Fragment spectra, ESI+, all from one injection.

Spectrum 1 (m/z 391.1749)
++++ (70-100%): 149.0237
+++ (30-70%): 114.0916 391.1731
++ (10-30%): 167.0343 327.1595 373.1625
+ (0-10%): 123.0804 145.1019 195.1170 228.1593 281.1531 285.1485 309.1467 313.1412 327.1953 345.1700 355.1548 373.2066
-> Losses from the precursor: CH2O2 + H2O to 327.1595. By mass alone: 114.0916 C6H12NO+. No confident formula. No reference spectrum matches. tR 6.4 min.

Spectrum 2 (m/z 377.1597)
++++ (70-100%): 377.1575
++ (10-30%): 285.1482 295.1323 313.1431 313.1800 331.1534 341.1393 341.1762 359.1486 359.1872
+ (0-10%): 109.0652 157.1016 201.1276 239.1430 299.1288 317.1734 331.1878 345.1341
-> Losses from the precursor: H2O to 359.1486, 2 H2O to 341.1393, CH2O2 to 331.1534, CH2O2 + H2O to 313.1431. By mass alone: 157.1016 C12H13+, 109.0652 C7H9O+. No confident formula. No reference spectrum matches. tR 6.5 min.

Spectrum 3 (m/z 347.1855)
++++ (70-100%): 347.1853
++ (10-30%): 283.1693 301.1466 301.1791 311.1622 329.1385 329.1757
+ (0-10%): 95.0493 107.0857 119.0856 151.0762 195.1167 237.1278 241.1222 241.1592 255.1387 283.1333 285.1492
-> Ion formula C20H27O5+; adduct and structure open. Estimated probability 0.99. tR 6.5 min.
Assigned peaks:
- 95.0493: C6H7O+
- 107.0857: C8H11+
- 119.0856: C9H11+
- 151.0762: C9H11O2+ loss of C11H16O3
- 195.1167: C15H15+ loss of C5H12O5
- 237.1278: C17H17O+ loss of C3H10O4
- 241.1222: C16H17O2+ loss of C4H10O3
- 241.1592: C17H21O+ loss of C3H6O4
- 255.1387: C17H19O2+ loss of C3H8O3
- 283.1333: C18H19O3+ loss of C2H8O2
- 283.1693: C19H23O2+ loss of CH2O2 + H2O
- 285.1492: C18H21O3+ loss of C2H6O2
- 301.1791: C19H25O3+ loss of CH2O2
- 329.1757: C20H25O4+ loss of H2O
- 347.1853: precursor

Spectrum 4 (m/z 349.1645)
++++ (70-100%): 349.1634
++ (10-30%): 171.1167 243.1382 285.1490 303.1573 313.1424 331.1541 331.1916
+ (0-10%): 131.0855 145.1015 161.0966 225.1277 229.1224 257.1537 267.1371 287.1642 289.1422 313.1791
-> Likely formula C19H24O6 ([M+H]+, ion C19H25O6+). Estimated probability 0.85. tR 6.5 min.
Assigned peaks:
- 131.0855: C10H11+
- 145.1015: C11H13+
- 161.0966: C11H13O+ loss of C8H12O5
- 171.1167: C13H15+ loss of C6H10O6
- 225.1277: C16H17O+ loss of C3H8O5
- 229.1224: C15H17O2+ loss of C4H8O4
- 243.1382: C16H19O2+ loss of C3H6O4
- 257.1537: C17H21O2+ loss of C2H4O4
- 285.1490: C18H21O3+ loss of CH2O2 + H2O
- 287.1642: C18H23O3+ loss of CH2O3
- 331.1541: C19H23O5+ loss of H2O
- 349.1634: precursor

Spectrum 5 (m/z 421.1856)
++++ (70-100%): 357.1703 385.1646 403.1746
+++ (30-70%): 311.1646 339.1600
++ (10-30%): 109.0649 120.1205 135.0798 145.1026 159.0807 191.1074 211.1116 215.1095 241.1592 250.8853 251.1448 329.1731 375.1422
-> Likely formula C22H28O8 ([M+H]+, ion C22H29O8+). Estimated probability 0.78. tR 6.5 min.
Assigned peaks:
- 109.0649: C7H9O+
- 135.0798: C9H11O+
- 159.0807: C11H11O+
- 191.1074: C12H15O2+
- 211.1116: C15H15O+
- 241.1592: C17H21O+ loss of C5H8O7
- 311.1646: C20H23O3+ loss of C2H6O5
- 339.1600: C21H23O4+ loss of CH6O4
- 357.1703: C21H25O5+ loss of CH2O2 + H2O
- 385.1646: C22H25O6+ loss of 2 H2O
- 403.1746: C22H27O7+ loss of H2O

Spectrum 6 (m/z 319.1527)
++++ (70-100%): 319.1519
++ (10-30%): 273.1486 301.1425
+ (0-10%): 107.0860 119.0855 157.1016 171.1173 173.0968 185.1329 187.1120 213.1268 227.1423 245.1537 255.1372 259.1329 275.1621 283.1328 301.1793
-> Losses from the precursor: H2O to 301.1425, CH2O2 to 273.1486, C2H4O2 to 259.1329, CH2O2 + H2O to 255.1372. By mass alone: 171.1173 C13H15+, 157.1016 C12H13+, 119.0855 C9H11+, 107.0860 C8H11+. No confident formula. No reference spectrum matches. tR 6.5 min.

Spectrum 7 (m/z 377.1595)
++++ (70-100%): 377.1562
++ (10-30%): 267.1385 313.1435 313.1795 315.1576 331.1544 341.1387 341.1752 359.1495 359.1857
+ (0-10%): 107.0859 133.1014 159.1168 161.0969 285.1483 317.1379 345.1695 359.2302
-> Losses from the precursor: H2O to 359.1495, 2 H2O to 341.1387, CH2O2 to 331.1544, CH2O2 + H2O to 313.1435. By mass alone: 159.1168 C12H15+, 133.1014 C10H13+, 107.0859 C8H11+. No confident formula. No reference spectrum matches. tR 6.6 min.

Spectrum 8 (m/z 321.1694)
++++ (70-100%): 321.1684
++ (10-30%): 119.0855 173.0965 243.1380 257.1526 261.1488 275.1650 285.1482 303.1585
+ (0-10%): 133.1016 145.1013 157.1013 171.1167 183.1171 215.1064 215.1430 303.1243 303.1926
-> Likely formula C18H24O5 ([M+H]+, ion C18H25O5+). Estimated probability 0.87. tR 6.6 min.
Assigned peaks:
- 119.0855: C9H11+
- 133.1016: C10H13+ loss of C8H12O5
- 145.1013: C11H13+ loss of C7H12O5
- 157.1013: C12H13+ loss of C6H12O5
- 171.1167: C13H15+ loss of C5H10O5
- 173.0965: C12H13O+ loss of C6H12O4
- 183.1171: C14H15+ loss of C4H10O5
- 215.1064: C14H15O2+ loss of C4H10O3
- 215.1430: C15H19O+ loss of C3H6O4
- 243.1380: C16H19O2+ loss of C2H6O3
- 261.1488: C16H21O3+ loss of C2H4O2
- 275.1650: C17H23O3+ loss of CH2O2
- 285.1482: C18H21O3+ loss of 2 H2O
- 303.1585: C18H23O4+ loss of H2O
- 321.1684: precursor

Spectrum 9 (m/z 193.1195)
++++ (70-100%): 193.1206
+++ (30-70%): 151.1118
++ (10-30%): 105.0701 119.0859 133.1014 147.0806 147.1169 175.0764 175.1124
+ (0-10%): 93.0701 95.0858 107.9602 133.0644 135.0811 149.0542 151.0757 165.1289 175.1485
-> [M+Na]+ of C10H18O2; probably gamma-Decalactone, CCCCCCC1CCC(=O)O1 or a near isomer. This scan alone may not settle the call. Estimated probability 0.83. tR 6.6 min.
Assigned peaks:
- 93.0701: C7H9+ loss of C3H9NaO2
- 95.0858: C7H11+ loss of C3H7NaO2
- 105.0701: C8H9+ loss of C2H9NaO2
- 119.0859: C9H11+ loss of CH7NaO2
- 133.1014: C10H13+ loss of H5NaO2
- 151.1118: C10H15O+ loss of H3NaO
- 193.1206: precursor

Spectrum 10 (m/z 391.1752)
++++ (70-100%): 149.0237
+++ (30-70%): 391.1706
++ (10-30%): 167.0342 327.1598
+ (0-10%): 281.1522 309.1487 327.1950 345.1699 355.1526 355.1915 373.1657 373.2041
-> Likely formula C21H26O7 ([M+H]+, ion C21H27O7+). Estimated probability 0.80. tR 6.6 min.
Assigned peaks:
- 149.0237: C8H5O3+
- 167.0342: C8H7O4+
- 327.1598: C20H23O4+ loss of CH2O2 + H2O
- 345.1699: C20H25O5+ loss of CH2O2
- 373.1657: C21H25O6+ loss of H2O

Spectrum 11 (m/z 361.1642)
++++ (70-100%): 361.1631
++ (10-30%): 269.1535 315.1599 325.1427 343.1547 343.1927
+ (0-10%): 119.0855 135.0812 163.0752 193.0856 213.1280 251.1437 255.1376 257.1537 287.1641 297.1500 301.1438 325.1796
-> Likely formula C20H24O6 ([M+H]+, ion C20H25O6+). Estimated probability 0.83. tR 6.8 min.
Assigned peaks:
- 119.0855: C9H11+
- 135.0812: C9H11O+
- 163.0752: C10H11O2+ loss of C10H14O4
- 193.0856: C11H13O3+ loss of C9H12O3
- 213.1280: C15H17O+ loss of C5H8O5
- 251.1437: C18H19O+ loss of C2H6O5
- 255.1376: C17H19O2+ loss of C3H6O4
- 257.1537: C17H21O2+ loss of C3H4O4
- 269.1535: C18H21O2+ loss of C2H4O4
- 287.1641: C18H23O3+ loss of C2H2O3
- 297.1500: C19H21O3+ loss of CH2O2 + H2O
- 301.1438: C18H21O4+ loss of C2H4O2
- 315.1599: C19H23O4+ loss of CH2O2
- 325.1427: C20H21O4+ loss of 2 H2O
- 343.1547: C20H23O5+ loss of H2O
- 361.1631: precursor
Chance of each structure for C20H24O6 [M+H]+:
- CC1C(=O)C2(C(=O)O)CC1CCC2C12C=CC(=O)C(C)(C)C1C(=O)OC2, p=0.06
- Quassinol, CC1=C(O)C2OC3(O)C(=O)CC(C)C4CC5OC(=O)C=C1C5(C)C2C43C, p=0.04
- none of these, p=0.90

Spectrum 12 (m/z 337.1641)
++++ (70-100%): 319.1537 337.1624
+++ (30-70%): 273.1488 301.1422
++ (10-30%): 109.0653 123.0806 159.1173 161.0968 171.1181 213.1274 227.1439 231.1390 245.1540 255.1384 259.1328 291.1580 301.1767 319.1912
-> Losses from the precursor: H2O to 319.1537, 2 H2O to 301.1422, CH2O2 to 291.1580, CH2O2 + H2O to 273.1488. By mass alone: 159.1173 C12H15+, 123.0806 C8H11O+, 109.0653 C7H9O+. No confident formula. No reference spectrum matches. tR 6.9 min.

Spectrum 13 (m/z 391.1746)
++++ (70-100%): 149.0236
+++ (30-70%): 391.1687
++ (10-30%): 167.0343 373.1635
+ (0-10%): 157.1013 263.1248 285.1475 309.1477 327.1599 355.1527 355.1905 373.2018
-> Likely formula C21H26O7 ([M+H]+, ion C21H27O7+). Estimated probability 0.80. tR 6.9 min.
Assigned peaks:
- 149.0236: C8H5O3+
- 167.0343: C8H7O4+
- 327.1599: C20H23O4+ loss of CH2O2 + H2O
- 373.1635: C21H25O6+ loss of H2O

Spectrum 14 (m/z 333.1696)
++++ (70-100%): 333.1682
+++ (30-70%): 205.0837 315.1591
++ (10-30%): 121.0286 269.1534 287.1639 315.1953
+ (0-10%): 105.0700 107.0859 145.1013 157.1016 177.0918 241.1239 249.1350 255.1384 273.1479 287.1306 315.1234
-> Losses from the precursor: H2O to 315.1591, CH2O2 to 287.1639, C2H4O2 to 273.1479, CH2O2 + H2O to 269.1534. By mass alone: 157.1016 C12H13+, 145.1013 C11H13+, 107.0859 C8H11+, 105.0700 C8H9+. No confident formula. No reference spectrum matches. tR 6.9 min.

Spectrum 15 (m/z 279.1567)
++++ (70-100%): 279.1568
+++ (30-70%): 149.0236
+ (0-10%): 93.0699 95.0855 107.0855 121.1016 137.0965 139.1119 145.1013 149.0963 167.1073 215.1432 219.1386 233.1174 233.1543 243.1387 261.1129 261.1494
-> Tentative composition C14H24NaO4+. tR 7.0 min.

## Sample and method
Source given for the study: environmental samples
Instrument: Q-Exactive
Preparation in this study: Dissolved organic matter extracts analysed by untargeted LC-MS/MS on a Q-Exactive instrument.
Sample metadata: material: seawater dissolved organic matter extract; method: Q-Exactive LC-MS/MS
Dataset: DOM Scripps Pier - 02162016
Keywords: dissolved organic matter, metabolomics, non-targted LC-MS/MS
